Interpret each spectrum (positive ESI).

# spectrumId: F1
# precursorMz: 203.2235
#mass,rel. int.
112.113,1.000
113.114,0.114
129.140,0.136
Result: Tentative composition C10H27N4+. Some main peaks are unassigned, so the spectrum may be mixed. RT = 15 s

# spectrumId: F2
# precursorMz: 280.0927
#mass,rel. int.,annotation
47.971,0.046,
59.906,0.043,
98.932,0.051,
104.108,0.187,
112.894,0.073,
132.073,0.051,
132.097,0.053,
133.993,0.044,
136.047,0.088,
136.858,0.057,
146.980,0.096,
147.995,0.054,
149.987,0.046,
151.047,0.045,
154.061,0.055,
156.043,0.053,
156.975,0.064,
162.111,0.312,C7H16NO3+ (CH4NaO3P lost)
162.955,0.052,
163.115,0.052,
164.926,0.096,
165.872,0.047,
169.980,0.043,
177.019,0.049,
180.909,0.051,
188.039,0.041,
193.958,0.048,
196.876,0.041,
203.936,0.041,
207.020,0.043,
218.012,0.040,
221.019,1.000,C5H11NaO6P+ (C3H9N lost)
222.022,0.091,
223.024,0.050,
261.969,0.045,
Result: [M+Na]+ of C8H20NO6P; a weak lead is Glycero-3-phosphocholine, C[N+](C)(C)CCOP(=O)([O-])OCC(O)CO or something close to it. Confidence 0.58. RT = 16 s.
Structure candidates for C8H20NO6P [M+Na]+, most likely first: Glycero-3-phosphocholine, C[N+](C)(C)CCOP(=O)([O-])OCC(O)CO: 38%; none of these: 62%

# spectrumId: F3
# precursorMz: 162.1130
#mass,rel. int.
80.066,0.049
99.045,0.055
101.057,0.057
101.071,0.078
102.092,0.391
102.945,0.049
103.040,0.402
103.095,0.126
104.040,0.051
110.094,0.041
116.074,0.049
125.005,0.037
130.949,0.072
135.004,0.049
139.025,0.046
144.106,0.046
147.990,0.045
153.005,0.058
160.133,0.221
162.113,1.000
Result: The ion is C7H16NO3+. A better scan would help confirm this. RT = 19 s

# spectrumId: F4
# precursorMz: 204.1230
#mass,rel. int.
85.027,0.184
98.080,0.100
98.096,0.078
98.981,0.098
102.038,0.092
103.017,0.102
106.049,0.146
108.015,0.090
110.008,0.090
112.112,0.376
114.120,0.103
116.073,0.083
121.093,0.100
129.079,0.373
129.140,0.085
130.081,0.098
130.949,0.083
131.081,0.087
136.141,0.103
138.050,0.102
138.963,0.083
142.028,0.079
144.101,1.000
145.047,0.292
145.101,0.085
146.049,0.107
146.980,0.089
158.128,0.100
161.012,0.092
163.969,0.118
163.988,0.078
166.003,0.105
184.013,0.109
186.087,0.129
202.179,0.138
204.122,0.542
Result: Tentative composition C9H18NO4+. RT = 20 s

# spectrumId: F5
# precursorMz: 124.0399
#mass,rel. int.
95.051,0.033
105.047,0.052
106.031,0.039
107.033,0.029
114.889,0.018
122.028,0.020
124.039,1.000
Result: Tentative composition C6H6NO2+. A better scan would help confirm this. RT = 22 s

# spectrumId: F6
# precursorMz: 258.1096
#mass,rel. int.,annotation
98.984,0.186,H4O4P+ (C8H17NO2 lost)
104.107,0.375,C5H14NO+ (C3H7O5P lost)
108.086,0.041,
124.042,0.106,
125.000,1.000,C2H6O4P+ (C6H15NO2 lost)
132.102,0.154,C6H14NO2+ (C2H7O4P lost)
133.848,0.043,
137.045,0.210,
137.088,0.044,
148.065,0.046,
157.159,0.045,
166.062,0.190,C5H13NO3P+ (C3H8O3 lost)
182.080,0.040,
184.074,0.395,C5H15NO4P+ (C3H6O2 lost)
188.120,0.046,
215.137,0.052,
229.026,0.044,
258.111,0.052,precursor
Result: Tentative composition C8H21NO6P+. Confidence 0.83. RT = 23 s

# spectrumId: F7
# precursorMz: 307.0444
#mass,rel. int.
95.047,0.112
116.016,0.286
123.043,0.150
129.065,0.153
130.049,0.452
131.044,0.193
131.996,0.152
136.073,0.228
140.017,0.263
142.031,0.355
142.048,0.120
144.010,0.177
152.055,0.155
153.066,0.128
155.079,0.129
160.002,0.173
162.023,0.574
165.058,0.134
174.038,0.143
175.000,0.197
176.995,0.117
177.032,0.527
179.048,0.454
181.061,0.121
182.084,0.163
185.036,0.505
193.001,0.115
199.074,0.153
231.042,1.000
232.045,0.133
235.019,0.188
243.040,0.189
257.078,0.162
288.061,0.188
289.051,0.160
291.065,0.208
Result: Small ions: 129.065 C5H9N2O2+. RT = 24 s

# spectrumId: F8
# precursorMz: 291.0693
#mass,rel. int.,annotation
84.081,0.091,C5H10N+
99.045,0.068,C5H7O2+ (C5H5N4NaO3 lost)
103.038,0.070,
105.037,0.064,
110.068,0.088,
112.038,0.070,
120.046,0.075,
120.973,0.066,
122.065,0.066,
130.046,0.140,
132.983,0.078,
136.931,0.124,
136.960,0.069,
147.076,0.064,
153.042,0.082,C8H6N2Na+ (C2H6N2O5 lost)
159.028,1.000,C5H4N4NaO+ (C5H8O4 lost)
160.033,0.123,
168.065,0.079,C8H10NO3+ (C2H2N3NaO2 lost)
168.951,0.081,
175.997,0.076,
177.113,0.070,
178.969,0.068,C4N2NaO5+ (C6H12N2 lost)
179.081,0.076,C9H11N2O2+ (CHN2NaO3 lost)
187.101,0.075,
188.000,0.073,
196.924,0.072,
198.067,0.066,
199.029,0.068,
199.988,0.118,
208.943,0.066,
228.141,0.075,
230.139,0.073,
246.109,0.084,
255.009,0.070,
263.136,0.067,
272.177,0.070,
Result: Tentative composition C10H12N4NaO5+. Confidence 0.66. RT = 27 s.
Structure candidates for C10H12N4O5 [M+Na]+, most likely first: Inosine, O=c1nc[nH]c2c1ncn2C1OC(CO)C(O)C1O: 28%; none of these: 72%

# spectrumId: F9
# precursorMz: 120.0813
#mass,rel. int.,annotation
53.977,0.110,
89.045,0.068,
91.054,0.354,C7H7+ (CH3N lost)
92.058,0.107,
102.048,0.236,
103.054,1.000,C8H7+ (NH3 lost)
104.056,0.189,
107.076,0.095,
117.060,0.052,
118.063,0.192,
120.080,0.226,precursor
Result: Tentative composition C8H10N+. A better scan would help confirm this. Confidence 0.87. RT = 31 s

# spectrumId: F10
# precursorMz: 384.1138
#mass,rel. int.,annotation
101.073,0.096,
102.090,0.076,
120.077,0.081,C3H10N3O2+
129.106,0.073,
130.064,0.082,C9H8N+
136.061,0.303,
148.065,0.076,
151.056,0.075,
162.076,0.243,C6H12NO4+
163.095,0.090,
163.967,0.107,
167.094,0.106,
180.969,0.075,
181.982,0.087,
188.056,0.217,C8H6N5O+ (C6H12O7 lost)
192.050,0.178,
203.050,0.124,C3H11N2O8+ (C11H7N3 lost)
206.067,0.208,
220.119,0.089,C10H14N5O+ (C4H4O7 lost)
222.003,0.074,
226.111,0.080,
234.062,0.181,C9H8N5O3+ (C5H10O5 lost)
234.114,0.079,
235.059,0.074,
237.086,0.073,C11H13N2O4+ (C3H5N3O4 lost)
252.074,1.000,
253.073,0.120,C13H9N4O2+ (CH9NO6 lost)
279.086,0.074,
286.118,0.075,
289.126,0.083,
313.199,0.106,
314.181,0.104,
331.213,0.102,
348.043,0.088,
366.232,0.077,
384.109,0.093,
Result: Likely S-N6-succinyladenosine, O=C(O)CC(Nc1ncnc2c1ncn2C1OC(CO)C(O)C1O)C(=O)O (C14H17N5O8, [M+H]+). Confidence 0.82. RT = 36 s.
Structure candidates for C14H17N5O8 [M+H]+, most likely first: S-N6-succinyladenosine, O=C(O)CC(Nc1ncnc2c1ncn2C1OC(CO)C(O)C1O)C(=O)O: 82%; none of these: 18%

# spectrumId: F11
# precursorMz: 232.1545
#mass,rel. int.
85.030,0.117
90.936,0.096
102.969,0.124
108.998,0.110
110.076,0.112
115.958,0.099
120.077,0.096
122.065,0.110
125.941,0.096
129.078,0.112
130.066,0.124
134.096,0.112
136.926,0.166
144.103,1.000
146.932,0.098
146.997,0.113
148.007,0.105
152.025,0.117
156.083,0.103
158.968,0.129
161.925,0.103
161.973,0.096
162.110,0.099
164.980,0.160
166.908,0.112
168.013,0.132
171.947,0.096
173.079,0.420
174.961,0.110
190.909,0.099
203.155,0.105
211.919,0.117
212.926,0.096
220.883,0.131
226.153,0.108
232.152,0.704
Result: Small ions: 144.103 C7H14NO2+. RT = 44 s

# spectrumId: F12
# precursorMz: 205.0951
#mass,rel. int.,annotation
91.053,0.050,C7H7+ (C4H6N2O2 lost)
115.054,0.379,C9H7+ (C2H6N2O2 lost)
117.058,0.198,
118.065,1.000,C8H8N+ from *c1c[nH]c2ccccc12
119.069,0.171,
128.062,0.044,
130.065,0.234,C9H8N+ indolylmethyl (quinolinium)
132.080,0.327,C9H10N+ from *Cc1c[nH]c2ccccc12
133.088,0.056,
142.064,0.364,C10H8N+ (CH5NO2 lost)
143.073,0.560,C10H9N+•
144.042,0.105,
144.080,0.561,C10H10N+ (CH3NO2 lost)
145.084,0.067,
146.059,0.781,C9H8NO+ (C2H5NO lost)
147.061,0.101,
155.064,0.071,
159.090,0.270,
170.060,0.192,C11H8NO+ (H2O + NH3 lost)
171.068,0.045,
188.070,0.132,C11H10NO2+ (NH3 lost)
189.074,0.055,
Result: Likely Tryptophan, NC(Cc1c[nH]c2ccccc12)C(=O)O (C11H12N2O2, [M+H]+). Class: Indoles and derivatives. Confidence 0.71. RT = 59 s.
Structure candidates for C11H12N2O2 [M+H]+, most likely first: Tryptophan, NC(Cc1c[nH]c2ccccc12)C(=O)O: 71%; none of these: 29%

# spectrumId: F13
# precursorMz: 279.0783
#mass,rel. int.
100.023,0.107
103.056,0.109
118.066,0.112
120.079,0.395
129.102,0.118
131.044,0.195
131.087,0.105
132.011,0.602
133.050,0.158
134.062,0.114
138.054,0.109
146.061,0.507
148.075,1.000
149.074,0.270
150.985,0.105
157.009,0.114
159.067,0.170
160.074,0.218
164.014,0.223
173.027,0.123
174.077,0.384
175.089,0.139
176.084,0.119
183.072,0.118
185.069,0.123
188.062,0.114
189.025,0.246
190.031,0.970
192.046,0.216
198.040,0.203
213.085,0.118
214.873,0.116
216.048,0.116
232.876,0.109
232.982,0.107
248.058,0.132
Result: Tentative composition C13H15N2O3S+. A better scan would help confirm this. RT = 67 s

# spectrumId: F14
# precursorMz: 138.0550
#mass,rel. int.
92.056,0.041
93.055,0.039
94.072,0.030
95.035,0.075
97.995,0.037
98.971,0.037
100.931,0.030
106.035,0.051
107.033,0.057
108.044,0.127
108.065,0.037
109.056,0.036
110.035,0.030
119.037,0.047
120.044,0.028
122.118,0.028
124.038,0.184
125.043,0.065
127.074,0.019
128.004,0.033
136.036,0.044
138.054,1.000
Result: The ion is C7H8NO2+. RT = 70 s

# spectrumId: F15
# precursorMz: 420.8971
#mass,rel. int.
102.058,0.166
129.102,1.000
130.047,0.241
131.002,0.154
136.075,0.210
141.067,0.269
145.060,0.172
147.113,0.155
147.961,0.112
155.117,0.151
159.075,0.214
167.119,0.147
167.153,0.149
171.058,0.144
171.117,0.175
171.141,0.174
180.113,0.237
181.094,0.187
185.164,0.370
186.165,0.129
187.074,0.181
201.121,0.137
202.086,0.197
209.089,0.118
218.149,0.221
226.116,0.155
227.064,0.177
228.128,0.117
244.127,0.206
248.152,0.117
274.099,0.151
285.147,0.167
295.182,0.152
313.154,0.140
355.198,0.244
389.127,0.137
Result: Small ions: 171.117 C13H15+, 159.075 C6H11N2O3+, 147.113 C6H15N2O2+, 145.060 C5H9N2O3+. RT = 150 s

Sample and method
Source: Mus musculus
MS platform: maXis
Preparation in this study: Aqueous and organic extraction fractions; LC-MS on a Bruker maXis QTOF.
Extract: aqueous
Title: Mouse dataset
